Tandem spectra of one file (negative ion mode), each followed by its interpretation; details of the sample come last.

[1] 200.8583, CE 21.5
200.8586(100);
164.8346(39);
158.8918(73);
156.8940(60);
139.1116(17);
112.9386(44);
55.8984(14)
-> Likely inorganic or metal-containing ion. Eluted at 0.0 min.

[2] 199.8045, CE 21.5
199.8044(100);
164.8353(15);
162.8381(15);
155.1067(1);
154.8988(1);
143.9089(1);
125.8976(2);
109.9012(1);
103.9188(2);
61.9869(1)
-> Likely inorganic or metal-containing ion. A better scan would help confirm this. The spectrum may be mixed. Eluted at 0.0 min.

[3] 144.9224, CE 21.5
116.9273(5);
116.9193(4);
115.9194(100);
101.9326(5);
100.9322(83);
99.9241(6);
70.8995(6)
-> Likely inorganic or metal-containing ion. Eluted at 0.0 min.

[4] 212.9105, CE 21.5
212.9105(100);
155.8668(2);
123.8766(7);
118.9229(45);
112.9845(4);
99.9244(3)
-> Likely inorganic or metal-containing ion. Eluted at 0.0 min.

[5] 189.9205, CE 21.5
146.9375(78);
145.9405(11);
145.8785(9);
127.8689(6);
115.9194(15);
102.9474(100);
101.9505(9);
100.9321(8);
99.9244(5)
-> Likely inorganic or metal-containing ion. Eluted at 0.0 min.

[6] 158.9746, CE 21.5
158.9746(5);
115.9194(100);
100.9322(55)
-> Likely inorganic or metal-containing ion. Eluted at 0.0 min.

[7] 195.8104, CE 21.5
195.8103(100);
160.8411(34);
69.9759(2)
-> Likely inorganic or metal-containing ion. A better scan would help confirm this. Eluted at 0.0 min.

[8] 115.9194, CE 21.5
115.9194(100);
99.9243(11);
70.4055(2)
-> Likely inorganic or metal-containing ion. A better scan would help confirm this. Eluted at 0.0 min.

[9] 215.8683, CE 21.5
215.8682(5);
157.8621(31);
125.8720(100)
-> Likely inorganic or metal-containing ion. Eluted at 0.0 min.

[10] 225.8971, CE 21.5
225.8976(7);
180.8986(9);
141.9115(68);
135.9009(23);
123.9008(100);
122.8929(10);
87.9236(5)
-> Likely inorganic or metal-containing ion. Eluted at 0.0 min.

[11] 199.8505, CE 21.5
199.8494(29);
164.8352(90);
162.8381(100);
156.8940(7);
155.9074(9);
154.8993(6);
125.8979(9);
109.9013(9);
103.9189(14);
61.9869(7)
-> Likely inorganic or metal-containing ion. The spectrum may be mixed. Eluted at 0.0 min.

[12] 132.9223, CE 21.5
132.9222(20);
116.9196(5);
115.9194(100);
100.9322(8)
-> Likely inorganic or metal-containing ion. A better scan would help confirm this. Eluted at 0.0 min.

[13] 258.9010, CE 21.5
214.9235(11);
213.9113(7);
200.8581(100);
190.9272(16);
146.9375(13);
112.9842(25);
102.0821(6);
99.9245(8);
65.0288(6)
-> Likely inorganic or metal-containing ion. Eluted at 0.0 min.

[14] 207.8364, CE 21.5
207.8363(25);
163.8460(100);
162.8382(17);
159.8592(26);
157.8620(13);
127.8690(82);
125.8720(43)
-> Likely inorganic or metal-containing ion. Eluted at 0.0 min.

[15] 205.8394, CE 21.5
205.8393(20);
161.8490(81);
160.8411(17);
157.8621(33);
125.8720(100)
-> Likely inorganic or metal-containing ion. Eluted at 0.0 min.

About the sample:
Source: Solanum lycopersicum
Instrument: Thermo Q Exactive Plus Orbitrap
This injection: material: roots; strain: Moneymaker; method: C30 reversed phase, negative mode; extract: isopropanol/chloroform/methanol lipid extraction; treatment: hypoxia (48 h waterlogging)
Title: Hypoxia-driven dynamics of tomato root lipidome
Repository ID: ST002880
